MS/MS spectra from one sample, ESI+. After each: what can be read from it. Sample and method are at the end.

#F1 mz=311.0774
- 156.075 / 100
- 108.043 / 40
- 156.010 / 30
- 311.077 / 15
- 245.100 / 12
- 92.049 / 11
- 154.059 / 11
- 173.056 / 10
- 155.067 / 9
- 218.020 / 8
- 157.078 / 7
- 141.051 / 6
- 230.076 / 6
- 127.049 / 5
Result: [M+H]+ of C12H14N4O4S; best candidate, uncertain: Sulfadimethoxine, COc1cc(NS(=O)(=O)c2ccc(N)cc2)nc(OC)n1. Class: Benzene and substituted derivatives. This scan alone may not settle the call. Estimated probability 0.68. tR 3.8 min.
Chance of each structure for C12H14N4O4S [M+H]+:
Sulfadimethoxine, COc1cc(NS(=O)(=O)c2ccc(N)cc2)nc(OC)n1: 0.68
sulphamoprine, COc1cc(OC)nc(NS(=O)(=O)c2ccc(N)cc2)n1: 0.08
Sulfadoxine, COc1ncnc(NS(=O)(=O)c2ccc(N)cc2)c1OC: 0.04
none of these: 0.20
Fragment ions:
92.049: C6H6N+
108.043: C6H6NO+
127.049: C5H7N2O2+ (C7H8N2O2S lost)
154.059: C6H8N3O2+ (C6H7NO2S lost)
156.075: C6H10N3O2+ (C6H5NO2S lost)
173.056: C6H9N2O4+ (C6H6N2S lost)
245.100: C12H13N4O2+ (H2O2S lost)
311.077: precursor

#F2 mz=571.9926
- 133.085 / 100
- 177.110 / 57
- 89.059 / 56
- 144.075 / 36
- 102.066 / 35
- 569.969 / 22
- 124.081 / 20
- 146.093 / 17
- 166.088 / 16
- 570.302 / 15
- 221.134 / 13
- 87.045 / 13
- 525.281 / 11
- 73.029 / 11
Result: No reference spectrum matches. Formula: undetermined. Small ions: 89.059 C4H9O2+, 87.045 C4H7O2+, 73.029 C3H5O2+. Possible markers: 89.059 (polyethylene glycol unit). tR 4.3 min.

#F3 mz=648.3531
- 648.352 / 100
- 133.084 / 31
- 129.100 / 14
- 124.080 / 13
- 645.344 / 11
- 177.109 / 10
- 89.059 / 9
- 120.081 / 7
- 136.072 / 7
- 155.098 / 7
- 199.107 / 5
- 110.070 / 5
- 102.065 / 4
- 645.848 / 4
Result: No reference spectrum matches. Formula: undetermined. Small ions: 89.059 C4H9O2+. Possible markers: 89.059 (polyethylene glycol unit). tR 4.1 min.

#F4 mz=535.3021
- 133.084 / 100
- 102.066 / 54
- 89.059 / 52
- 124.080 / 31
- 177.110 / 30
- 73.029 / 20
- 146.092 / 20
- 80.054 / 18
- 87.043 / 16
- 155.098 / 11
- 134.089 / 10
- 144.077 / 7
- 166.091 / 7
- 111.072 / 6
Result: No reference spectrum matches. Formula: undetermined. Small ions: 89.059 C4H9O2+, 87.043 C4H7O2+, 73.029 C3H5O2+. Possible markers: 89.059 (polyethylene glycol unit). tR 4.2 min.

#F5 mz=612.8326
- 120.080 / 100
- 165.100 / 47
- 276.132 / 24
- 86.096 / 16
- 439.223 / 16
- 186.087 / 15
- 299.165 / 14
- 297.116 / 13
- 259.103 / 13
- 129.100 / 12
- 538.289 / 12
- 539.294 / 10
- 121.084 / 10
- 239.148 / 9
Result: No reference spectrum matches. Formula: undetermined. Small ions: 86.096 C5H12N+. Possible markers: 86.096 (leucine or isoleucine immonium). tR 3.5 min.

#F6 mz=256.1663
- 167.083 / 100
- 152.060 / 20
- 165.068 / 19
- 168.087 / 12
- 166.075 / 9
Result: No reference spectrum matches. Tentative formulas, best first: C17H22NO+ (score 0.20, explains 40%). tR 4.0 min.

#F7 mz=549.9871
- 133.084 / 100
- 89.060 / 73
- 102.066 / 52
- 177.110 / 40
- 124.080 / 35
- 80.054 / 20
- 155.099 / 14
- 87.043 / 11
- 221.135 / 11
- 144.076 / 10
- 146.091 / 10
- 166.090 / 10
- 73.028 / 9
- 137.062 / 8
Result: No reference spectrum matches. Formula: undetermined. Small ions: 89.060 C4H9O2+, 87.043 C4H7O2+, 73.028 C3H5O2+. Possible markers: 89.060 (polyethylene glycol unit). tR 4.3 min.

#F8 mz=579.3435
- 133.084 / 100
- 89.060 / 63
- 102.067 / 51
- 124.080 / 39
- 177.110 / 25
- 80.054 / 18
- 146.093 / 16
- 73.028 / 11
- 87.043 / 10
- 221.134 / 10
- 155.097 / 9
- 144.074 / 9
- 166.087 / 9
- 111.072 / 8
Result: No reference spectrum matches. Formula: undetermined. Small ions: 89.060 C4H9O2+, 87.043 C4H7O2+, 73.028 C3H5O2+. Possible markers: 89.060 (polyethylene glycol unit). tR 4.3 min.

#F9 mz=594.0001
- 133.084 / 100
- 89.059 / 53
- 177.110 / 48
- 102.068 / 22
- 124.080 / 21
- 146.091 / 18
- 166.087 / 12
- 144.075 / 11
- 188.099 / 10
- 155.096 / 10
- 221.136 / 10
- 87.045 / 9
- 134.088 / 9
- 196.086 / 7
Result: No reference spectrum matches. Formula: undetermined. Small ions: 89.059 C4H9O2+, 87.045 C4H7O2+. Possible markers: 89.059 (polyethylene glycol unit). tR 4.3 min.

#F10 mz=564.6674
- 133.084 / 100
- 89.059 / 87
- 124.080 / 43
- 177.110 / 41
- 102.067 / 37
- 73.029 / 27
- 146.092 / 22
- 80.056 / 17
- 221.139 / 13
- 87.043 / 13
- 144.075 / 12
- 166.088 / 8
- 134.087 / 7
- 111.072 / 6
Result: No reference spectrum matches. Formula: undetermined. Small ions: 89.059 C4H9O2+, 87.043 C4H7O2+, 73.029 C3H5O2+. Possible markers: 89.059 (polyethylene glycol unit). tR 4.3 min.

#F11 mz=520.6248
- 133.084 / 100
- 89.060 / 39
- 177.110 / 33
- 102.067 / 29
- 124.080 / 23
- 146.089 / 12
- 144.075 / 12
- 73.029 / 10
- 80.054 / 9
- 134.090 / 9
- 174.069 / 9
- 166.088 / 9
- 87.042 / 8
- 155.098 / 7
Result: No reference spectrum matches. Formula: undetermined. Small ions: 89.060 C4H9O2+, 87.042 C4H7O2+, 73.029 C3H5O2+. Possible markers: 89.060 (polyethylene glycol unit). tR 4.2 min.

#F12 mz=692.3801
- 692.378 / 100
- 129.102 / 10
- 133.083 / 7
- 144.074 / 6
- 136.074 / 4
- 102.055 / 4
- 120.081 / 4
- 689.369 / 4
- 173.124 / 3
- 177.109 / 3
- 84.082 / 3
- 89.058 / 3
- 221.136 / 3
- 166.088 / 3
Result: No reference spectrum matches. Formula: undetermined. Small ions: 102.055 C4H8NO2+, 89.058 C4H9O2+, 84.082 C5H10N+. Possible markers: 89.058 (polyethylene glycol unit), 84.082 (lysine or pipecolate immonium). tR 4.1 min.

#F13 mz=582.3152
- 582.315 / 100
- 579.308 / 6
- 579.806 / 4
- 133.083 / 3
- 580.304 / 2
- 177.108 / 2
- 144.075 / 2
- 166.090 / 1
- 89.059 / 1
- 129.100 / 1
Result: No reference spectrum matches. Formula: undetermined. Small ions: 144.075 C5H10N3O2+, 89.059 C4H9O2+. Possible markers: 89.059 (polyethylene glycol unit). tR 3.9 min.

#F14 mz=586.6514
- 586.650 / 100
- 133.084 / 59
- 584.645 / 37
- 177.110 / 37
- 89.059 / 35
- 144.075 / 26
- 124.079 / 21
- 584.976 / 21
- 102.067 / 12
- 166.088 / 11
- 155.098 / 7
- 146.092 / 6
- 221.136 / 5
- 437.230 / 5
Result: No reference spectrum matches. Formula: undetermined. Small ions: 144.075 C5H10N3O2+, 89.059 C4H9O2+. Possible markers: 89.059 (polyethylene glycol unit). tR 4.3 min.

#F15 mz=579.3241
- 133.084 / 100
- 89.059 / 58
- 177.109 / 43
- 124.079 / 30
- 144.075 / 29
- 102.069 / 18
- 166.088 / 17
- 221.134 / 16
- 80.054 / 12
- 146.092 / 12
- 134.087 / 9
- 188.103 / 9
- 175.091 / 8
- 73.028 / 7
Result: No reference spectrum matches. Formula: undetermined. Small ions: 89.059 C4H9O2+, 73.028 C3H5O2+. Possible markers: 89.059 (polyethylene glycol unit). tR 4.3 min.

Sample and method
Sample origin: Homo sapiens
Mass spectrometer: impact
Material: intestinal biopsy
Clinical group: inflammatory bowel disease
MassIVE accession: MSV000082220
